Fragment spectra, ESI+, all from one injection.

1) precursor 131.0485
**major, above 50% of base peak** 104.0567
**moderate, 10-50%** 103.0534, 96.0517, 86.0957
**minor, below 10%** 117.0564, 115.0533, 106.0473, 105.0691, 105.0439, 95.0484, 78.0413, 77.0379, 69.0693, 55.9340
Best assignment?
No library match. No formula scored well. Neutral losses: CO to 103.0534. Small ions: 103.0534 C8H7+, 69.0693 C5H9+. RT 5.0 min.

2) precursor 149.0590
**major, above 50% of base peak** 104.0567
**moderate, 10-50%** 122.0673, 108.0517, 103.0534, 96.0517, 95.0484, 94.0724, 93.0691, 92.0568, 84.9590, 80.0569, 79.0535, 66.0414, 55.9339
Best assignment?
Ion C9H9O2+, likely [M+H]+ of C9H8O2; structure open. Much of the strong signal is not assigned to this ion. RT 5.0 min.

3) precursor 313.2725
**major, above 50% of base peak** 71.0849 [C5H11+], 57.0694 [C4H9+]
**moderate, 10-50%** 313.2726 [C19H37O3+ (precursor)], 299.0605, 283.0290, 109.1003 [C8H13+], 95.0847 [C7H11+], 85.1004 [C6H13+], 83.0847 [C6H11+], 81.0691 [C6H9+], 69.0693 [C5H9+], 67.0537 [C5H7+], 57.0330 [C3H5O+], 55.0538 [C4H7+]
Best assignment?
Tentatively the lipid MG 16:0 (C19H38O4, [M+H-H2O]+). RT 5.0 min.

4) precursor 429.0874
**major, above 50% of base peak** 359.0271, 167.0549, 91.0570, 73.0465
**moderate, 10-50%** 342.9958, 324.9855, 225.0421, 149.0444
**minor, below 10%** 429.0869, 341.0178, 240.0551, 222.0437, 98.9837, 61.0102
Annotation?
Reads as siloxane background ion. RT 5.0 min.

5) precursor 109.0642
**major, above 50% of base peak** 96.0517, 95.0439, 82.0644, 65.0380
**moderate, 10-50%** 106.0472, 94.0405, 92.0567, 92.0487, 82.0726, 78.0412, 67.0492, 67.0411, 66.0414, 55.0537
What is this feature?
Ion C7H9O+, likely [M+H]+ of C7H8O; structure open. Much of the strong signal is not assigned to this ion. RT 5.0 min.

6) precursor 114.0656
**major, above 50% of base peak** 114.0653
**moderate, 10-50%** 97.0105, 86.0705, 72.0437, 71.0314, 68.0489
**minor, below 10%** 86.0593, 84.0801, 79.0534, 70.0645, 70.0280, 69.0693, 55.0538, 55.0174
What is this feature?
Ion C4H8N3O+, likely [M+H]+ of C4H7N3O; structure open. RT 5.1 min.

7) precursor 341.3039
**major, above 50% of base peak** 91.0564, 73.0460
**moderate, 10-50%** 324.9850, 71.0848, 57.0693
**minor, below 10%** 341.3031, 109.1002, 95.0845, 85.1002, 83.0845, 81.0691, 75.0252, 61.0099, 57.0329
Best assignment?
Composition C21H41O3+; not identified further. This scan alone may not settle the call. Much of the strong signal is not assigned to this ion. RT 5.1 min.

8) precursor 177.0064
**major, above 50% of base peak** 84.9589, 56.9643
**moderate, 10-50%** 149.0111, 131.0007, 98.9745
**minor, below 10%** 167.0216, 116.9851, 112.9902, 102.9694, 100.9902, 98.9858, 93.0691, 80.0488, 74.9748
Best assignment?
Probably not a sample metabolite as such: calcium adduct ion, CaC4H9O5+. RT 5.1 min.

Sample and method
Organism: Homo sapiens
MS platform: Orbitrap Fusion Lumos
Study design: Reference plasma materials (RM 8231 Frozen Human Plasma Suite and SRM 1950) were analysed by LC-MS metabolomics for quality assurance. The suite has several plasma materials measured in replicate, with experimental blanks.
Extract: cold ethanol protein precipitation
Group: suite 1 material B
Method: C18 HSS T3, positive mode
Material: plasma (NIST RM 8231 suite)
Title: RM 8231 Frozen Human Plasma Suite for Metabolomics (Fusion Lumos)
